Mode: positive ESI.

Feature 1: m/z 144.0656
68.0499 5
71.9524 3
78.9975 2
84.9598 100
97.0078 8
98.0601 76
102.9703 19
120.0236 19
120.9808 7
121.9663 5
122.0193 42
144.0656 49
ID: Mass differences fit CH2O2 to 98.0601. Small ions: 98.0601 C5H8NO+, 68.0499 C4H6N+. It comes off at 1.0 min.

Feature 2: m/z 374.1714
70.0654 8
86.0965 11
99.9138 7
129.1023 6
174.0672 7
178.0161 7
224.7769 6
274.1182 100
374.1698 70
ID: Small ions: 129.1023 C6H13N2O+, 86.0965 C5H12N+, 70.0654 C4H8N+. Candidate ion formulas, none certain: C19H24N3O5+, score 0.27. It comes off at 2.2 min.

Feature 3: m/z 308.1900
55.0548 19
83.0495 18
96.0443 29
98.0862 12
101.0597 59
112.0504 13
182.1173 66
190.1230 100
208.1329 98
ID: Small ions: 101.0597 C5H9O2+, 96.0443 C5H6NO+, 83.0495 C5H7O+, 55.0548 C4H7+. It comes off at 2.6 min.

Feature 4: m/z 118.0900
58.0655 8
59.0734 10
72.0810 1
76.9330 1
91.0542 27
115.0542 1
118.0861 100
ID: Not annotated. It comes off at 2.7 min.

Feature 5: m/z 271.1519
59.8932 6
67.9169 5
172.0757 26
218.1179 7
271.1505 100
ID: Best ion formula, uncertain: C17H20NO2+. What was isolated is the M+1 isotope of that ion. (p = 0.76). It comes off at 2.8 min.

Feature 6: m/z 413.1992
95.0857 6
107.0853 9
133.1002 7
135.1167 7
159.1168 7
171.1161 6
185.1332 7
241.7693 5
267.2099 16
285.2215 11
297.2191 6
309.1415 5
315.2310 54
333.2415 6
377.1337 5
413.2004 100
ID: Best ion formula, uncertain: C21H33O6S+. (p = 0.55). It comes off at 3.0 min.
Annotated peaks: 95.0857: C7H11+; 107.0853: C8H11+; 133.1002: C10H13+; 135.1167: C10H15+; 159.1168: C12H15+; 171.1161: C13H15+; 185.1332: C14H17+; 267.2099: C20H27+; 285.2215: C20H29O+; 315.2310: C21H31O2+; 333.2415: C21H33O3+; 413.2004: C21H33O6S+ (precursor)

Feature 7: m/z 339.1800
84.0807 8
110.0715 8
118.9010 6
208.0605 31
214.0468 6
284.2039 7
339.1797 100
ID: Small ions: 110.0715 C5H8N3+, 84.0807 C5H10N+. It comes off at 3.1 min.

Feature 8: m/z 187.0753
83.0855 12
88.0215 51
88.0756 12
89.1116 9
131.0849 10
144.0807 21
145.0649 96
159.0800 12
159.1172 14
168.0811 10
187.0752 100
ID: Composition C12H11O2+; not identified further. It comes off at 3.3 min.

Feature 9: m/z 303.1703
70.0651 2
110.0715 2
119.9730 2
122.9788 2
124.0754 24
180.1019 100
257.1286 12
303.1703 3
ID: Composition C17H23N2O3+; not identified further. This scan alone may not settle the call. (p = 0.93). It comes off at 3.5 min.
Annotated peaks: 124.0754: C7H10NO+; 180.1019: C10H14NO2+; 257.1286: C15H17N2O2+; 303.1703: C17H23N2O3+ (precursor)

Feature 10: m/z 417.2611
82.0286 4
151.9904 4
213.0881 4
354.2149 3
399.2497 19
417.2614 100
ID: Best ion formula, uncertain: C23H38NaO5+. (p = 0.68). It comes off at 3.6 min.
Chance of each structure for C23H38O5 [M+Na]+: CCCC(C)(C)CCC(O)C=CC1C(O)CC(=O)C1CC=CCCCC(=O)O (15%); Butaprost (free acid), CCCC1(C(O)CC=CC2C(O)CC(=O)C2CCCCCCC(=O)O)CCC1 (4%); none of these (81%)
Annotated peaks: 213.0881: C12H14NaO2+; 399.2497: C23H36NaO4+; 417.2614: C23H38NaO5+ (precursor)

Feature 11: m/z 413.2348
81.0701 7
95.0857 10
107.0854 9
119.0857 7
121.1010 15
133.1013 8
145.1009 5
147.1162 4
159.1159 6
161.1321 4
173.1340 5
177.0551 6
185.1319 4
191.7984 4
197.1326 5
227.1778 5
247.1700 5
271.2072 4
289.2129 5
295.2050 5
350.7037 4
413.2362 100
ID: Small ions: 161.1321 C12H17+, 147.1162 C11H15+, 145.1009 C11H13+, 133.1013 C10H13+, 121.1010 C9H13+, 119.0857 C9H11+, 107.0854 C8H11+, 95.0857 C7H11+, 81.0701 C6H9+. It comes off at 3.6 min.

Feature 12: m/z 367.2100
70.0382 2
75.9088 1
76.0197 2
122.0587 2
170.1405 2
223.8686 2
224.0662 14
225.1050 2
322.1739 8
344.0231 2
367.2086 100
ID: Best ion formula, uncertain: C18H32NaO6+. This scan alone may not settle the call. (p = 0.73). It comes off at 3.6 min.

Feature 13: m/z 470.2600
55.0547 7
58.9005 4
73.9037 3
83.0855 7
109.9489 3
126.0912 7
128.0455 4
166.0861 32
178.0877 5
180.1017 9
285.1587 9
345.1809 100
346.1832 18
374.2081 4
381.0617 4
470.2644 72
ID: Small ions: 126.0912 C7H12NO+, 83.0855 C6H11+, 55.0547 C4H7+. It comes off at 3.9 min.

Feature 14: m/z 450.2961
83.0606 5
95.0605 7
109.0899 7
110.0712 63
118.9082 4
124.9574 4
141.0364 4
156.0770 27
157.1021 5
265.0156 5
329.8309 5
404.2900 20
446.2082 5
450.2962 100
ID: Ion C24H40N3O5+, likely [M+H]+ of C24H39N3O5; structure open. Likely class: Carboxylic acids and derivatives. (p = 0.74). It comes off at 3.9 min.
Annotated peaks: 83.0606: C4H7N2+; 95.0605: C5H7N2+; 110.0712: C5H8N3+; 156.0770: C6H10N3O2+; 157.1021: C12H13+; 404.2900: C23H38N3O3+; 450.2962: C24H40N3O5+ (precursor)

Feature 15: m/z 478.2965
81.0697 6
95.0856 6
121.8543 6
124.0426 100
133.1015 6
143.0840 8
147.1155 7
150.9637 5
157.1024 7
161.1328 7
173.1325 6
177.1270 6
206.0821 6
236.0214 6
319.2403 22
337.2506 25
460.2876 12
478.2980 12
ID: Mass differences fit H2O to 460.2876. Small ions: 173.1325 C13H17+, 161.1328 C12H17+, 133.1015 C10H13+, 95.0856 C7H11+, 81.0697 C6H9+. It comes off at 4.2 min.

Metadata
Organism: Rattus
MS platform: Q Exactive
Preparation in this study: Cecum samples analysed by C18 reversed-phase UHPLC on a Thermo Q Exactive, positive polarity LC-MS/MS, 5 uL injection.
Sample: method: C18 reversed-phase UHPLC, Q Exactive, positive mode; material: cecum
Data set: SEED - Rat Cecum
MassIVE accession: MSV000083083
